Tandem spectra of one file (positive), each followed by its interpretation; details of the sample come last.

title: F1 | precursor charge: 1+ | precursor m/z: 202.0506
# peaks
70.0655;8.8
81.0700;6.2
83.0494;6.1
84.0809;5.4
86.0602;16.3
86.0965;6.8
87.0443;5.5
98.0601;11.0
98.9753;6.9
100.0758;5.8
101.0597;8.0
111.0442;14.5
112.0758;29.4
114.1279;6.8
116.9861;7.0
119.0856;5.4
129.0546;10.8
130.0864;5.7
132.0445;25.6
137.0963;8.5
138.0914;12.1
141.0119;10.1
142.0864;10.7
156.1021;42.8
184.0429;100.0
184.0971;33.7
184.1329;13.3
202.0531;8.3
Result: Ion C8H12NO3S+, likely [M+H]+ of C8H11NO3S; structure open. Confidence 0.82. Elutes at 59 s.
Annotated peaks: 70.0655 C4H8N+ | 81.0700 C6H9+ | 83.0494 C5H7O+ | 84.0809 C5H10N+ | 86.0602 C4H8NO+ | 86.0965 C5H12N+ | 87.0443 C4H7O2+ | 98.0601 C5H8NO+ | 100.0758 C5H10NO+ | 101.0597 C5H9O2+ | 111.0442 C6H7O2+ (loss of C2H5NOS) | 112.0758 C6H10NO+ (loss of C2H2O2S) | 129.0546 C6H9O3+ (loss of C2H3NS) | 130.0864 C6H12NO2+ (loss of C2OS) | 132.0445 C8H6NO+ (loss of H6O2S) | 138.0914 C8H12NO+ (loss of O2S) | 142.0864 C7H12NO2+ (loss of COS) | 184.0429 C8H10NO2S+ (loss of H2O) | 202.0531 C8H12NO3S+ (precursor)

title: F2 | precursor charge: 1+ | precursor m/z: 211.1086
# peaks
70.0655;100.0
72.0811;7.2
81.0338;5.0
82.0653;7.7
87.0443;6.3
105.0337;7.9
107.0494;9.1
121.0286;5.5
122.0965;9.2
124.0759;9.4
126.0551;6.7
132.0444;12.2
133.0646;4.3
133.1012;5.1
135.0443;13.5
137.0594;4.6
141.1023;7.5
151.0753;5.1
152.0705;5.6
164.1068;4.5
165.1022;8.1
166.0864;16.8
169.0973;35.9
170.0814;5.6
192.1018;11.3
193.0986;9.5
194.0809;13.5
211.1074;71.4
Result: Best ion formula, uncertain: C10H15N2O3+. A better scan would help confirm this. Confidence 0.74. Elutes at 63 s.
Annotated peaks: 70.0655 C4H8N+ | 72.0811 C4H10N+ | 81.0338 C5H5O+ | 82.0653 C5H8N+ | 87.0443 C4H7O2+ | 105.0337 C7H5O+ | 107.0494 C7H7O+ | 121.0286 C7H5O2+ (loss of C3H10N2O) | 122.0965 C8H12N+ (loss of C2H3NO3) | 124.0759 C7H10NO+ (loss of C3H5NO2) | 126.0551 C6H8NO2+ (loss of C4H7NO) | 132.0444 C8H6NO+ (loss of C2H9NO2) | 133.0646 C9H9O+ (loss of CH6N2O2) | 135.0443 C8H7O2+ (loss of C2H8N2O) | 137.0594 C8H9O2+ (loss of C2H6N2O) | 141.1023 C7H13N2O+ (loss of C3H2O2) | 151.0753 C9H11O2+ (loss of CH4N2O) | 152.0705 C8H10NO2+ (loss of C2H5NO) | 165.1022 C9H13N2O+ (loss of CH2O2) | 166.0864 C9H12NO2+ (loss of CH3NO) | 169.0973 C8H13N2O2+ (loss of C2H2O) | 170.0814 C8H12NO3+ (loss of C2H3N) | 194.0809 C10H12NO3+ (loss of NH3) | 211.1074 C10H15N2O3+ (precursor)

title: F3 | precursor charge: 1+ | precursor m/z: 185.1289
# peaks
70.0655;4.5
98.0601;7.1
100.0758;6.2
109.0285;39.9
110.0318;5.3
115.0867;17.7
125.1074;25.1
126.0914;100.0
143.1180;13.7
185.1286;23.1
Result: [M+H]+ of C9H16N2O2; best candidate, uncertain: N-[3-(2-oxopyrrolidin-1-yl)propyl]acetamide, CC(=O)NCCCN1CCCC1=O. Confidence 0.52. Elutes at 65 s.
Annotated peaks: 70.0655 C4H8N+ | 98.0601 C5H8NO+ (loss of C4H9NO) | 100.0758 C5H10NO+ (loss of C4H7NO) | 115.0867 C5H11N2O+ (loss of C4H6O) | 125.1074 C7H13N2+ (loss of C2H4O2) | 126.0914 C7H12NO+ (loss of C2H5NO) | 143.1180 C7H15N2O+ (loss of C2H2O) | 185.1286 C9H17N2O2+ (precursor)
Ranked candidates for C9H16N2O2 [M+H]+: N-[3-(2-oxopyrrolidin-1-yl)propyl]acetamide, CC(=O)NCCCN1CCCC1=O (52%) | something else (48%)

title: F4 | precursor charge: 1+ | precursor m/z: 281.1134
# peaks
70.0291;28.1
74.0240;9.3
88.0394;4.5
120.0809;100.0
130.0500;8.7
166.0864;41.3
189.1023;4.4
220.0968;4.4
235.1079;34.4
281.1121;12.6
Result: [M+H]+ of C13H16N2O5; best candidate, uncertain: beta-aspartyl-phenylalanine, NC(CC(=O)NC(Cc1ccccc1)C(=O)O)C(=O)O. Confidence 0.61. Elutes at 65 s.
Annotated peaks: 70.0291 C3H4NO+ | 74.0240 C2H4NO2+ | 88.0394 C3H6NO2+ | 120.0809 C8H10N+ | 130.0500 C5H8NO3+ | 166.0864 C9H12NO2+ | 189.1023 C11H13N2O+ (loss of C2H4O4) | 220.0968 C12H14NO3+ (loss of CH3NO2) | 235.1079 C12H15N2O3+ (loss of CH2O2) | 281.1121 C13H17N2O5+ (precursor)
Ranked candidates for C13H16N2O5 [M+H]+: beta-aspartyl-phenylalanine, NC(CC(=O)NC(Cc1ccccc1)C(=O)O)C(=O)O (61%) | Asp-Phe, NC(CC(=O)O)C(=O)NC(Cc1ccccc1)C(=O)O (5%) | something else (34%)

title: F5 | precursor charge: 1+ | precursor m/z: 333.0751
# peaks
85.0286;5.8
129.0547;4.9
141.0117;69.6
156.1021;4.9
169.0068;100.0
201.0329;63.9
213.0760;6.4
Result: Likely COC(=O)Cc1cn(C2OC(CO)C(O)C2O)c(=S)[nH]c1=O (C12H16N2O7S, [M+H]+). Confidence 0.74. Elutes at 65 s.
Annotated peaks: 85.0286 C4H5O2+ | 129.0547 C6H9O3+ | 141.0117 C5H5N2OS+ | 156.1021 C8H14NO2+ | 169.0068 C6H5N2O2S+ | 201.0329 C7H9N2O3S+ from *n1cc(CC(=O)OC)c(=O)[nH]c1=S | 213.0760 C10H13O5+
Ranked candidates: COC(=O)Cc1cn(C2OC(CO)C(O)C2O)c(=S)[nH]c1=O as [M+H]+ (74%) | COC(=O)CSc1[nH]c(=O)cc[n+]1C1OC(CO)C(O)C1O as [M+H]+ (4%) | something else (22%)

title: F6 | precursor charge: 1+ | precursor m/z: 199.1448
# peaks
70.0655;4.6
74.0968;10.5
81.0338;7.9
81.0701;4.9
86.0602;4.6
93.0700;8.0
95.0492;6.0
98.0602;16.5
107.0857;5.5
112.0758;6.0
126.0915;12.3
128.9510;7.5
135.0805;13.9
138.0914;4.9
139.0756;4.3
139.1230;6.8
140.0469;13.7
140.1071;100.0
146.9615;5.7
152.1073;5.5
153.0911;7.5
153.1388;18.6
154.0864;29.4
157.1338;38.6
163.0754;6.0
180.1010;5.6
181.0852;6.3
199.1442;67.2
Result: Ion C10H19N2O2+, likely [M+H]+ of C10H18N2O2; structure open. Confidence 0.83. Elutes at 66 s.
Annotated peaks: 70.0655 C4H8N+ | 74.0968 C4H12N+ | 81.0338 C5H5O+ | 81.0701 C6H9+ | 86.0602 C4H8NO+ | 93.0700 C7H9+ | 95.0492 C6H7O+ | 98.0602 C5H8NO+ | 107.0857 C8H11+ (loss of C2H8N2O2) | 112.0758 C6H10NO+ (loss of C4H9NO) | 126.0915 C7H12NO+ (loss of C3H7NO) | 135.0805 C9H11O+ (loss of CH8N2O) | 138.0914 C8H12NO+ (loss of C2H7NO) | 139.0756 C8H11O2+ (loss of C2H8N2) | 139.1230 C8H15N2+ (loss of C2H4O2) | 140.1071 C8H14NO+ (loss of C2H5NO) | 152.1073 C9H14NO+ (loss of CH5NO) | 153.0911 C9H13O2+ (loss of CH6N2) | 153.1388 C9H17N2+ (loss of CH2O2) | 154.0864 C8H12NO2+ (loss of C2H7N) | 157.1338 C8H17N2O+ (loss of C2H2O) | 199.1442 C10H19N2O2+ (precursor)

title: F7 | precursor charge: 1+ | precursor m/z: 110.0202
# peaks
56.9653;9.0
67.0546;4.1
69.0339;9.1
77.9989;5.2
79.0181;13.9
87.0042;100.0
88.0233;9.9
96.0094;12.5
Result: No confident formula. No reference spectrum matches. Elutes at 68 s.

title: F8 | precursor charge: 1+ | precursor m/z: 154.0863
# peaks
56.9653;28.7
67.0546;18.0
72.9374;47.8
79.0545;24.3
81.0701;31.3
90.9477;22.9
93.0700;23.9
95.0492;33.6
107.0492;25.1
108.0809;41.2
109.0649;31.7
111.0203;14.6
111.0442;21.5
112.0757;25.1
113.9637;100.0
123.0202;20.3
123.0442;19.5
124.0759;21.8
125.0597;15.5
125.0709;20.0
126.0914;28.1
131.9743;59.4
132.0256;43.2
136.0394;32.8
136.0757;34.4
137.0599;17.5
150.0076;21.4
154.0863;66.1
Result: Ion formula C8H12NO2+; adduct and structure open. A better scan would help confirm this. Confidence 0.98. Elutes at 73 s.
Annotated peaks: 67.0546 C5H7+ (loss of C3H5NO2) | 79.0545 C6H7+ (loss of C2H5NO2) | 81.0701 C6H9+ (loss of C2H3NO2) | 93.0700 C7H9+ (loss of CH3NO2) | 95.0492 C6H7O+ (loss of C2H5NO) | 107.0492 C7H7O+ (loss of CH5NO) | 108.0809 C7H10N+ (loss of CH2O2) | 109.0649 C7H9O+ (loss of CH3NO) | 111.0442 C6H7O2+ (loss of C2H5N) | 112.0757 C6H10NO+ (loss of C2H2O) | 123.0442 C7H7O2+ (loss of CH5N) | 124.0759 C7H10NO+ (loss of CH2O) | 125.0597 C7H9O2+ (loss of CH3N) | 126.0914 C7H12NO+ (loss of CO) | 136.0757 C8H10NO+ (loss of H2O) | 137.0599 C8H9O2+ (loss of NH3) | 154.0863 C8H12NO2+ (precursor)

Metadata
Sample origin: Homo sapiens
MS platform: Q Exactive
Study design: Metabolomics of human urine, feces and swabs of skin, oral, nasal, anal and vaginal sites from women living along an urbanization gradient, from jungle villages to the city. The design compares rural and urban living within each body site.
Run details: material: urine; method: C18 positive ESI, Q Exactive; extract: methanol; clinical group: healthy
Dataset: Amerindians UrbanizationGradient
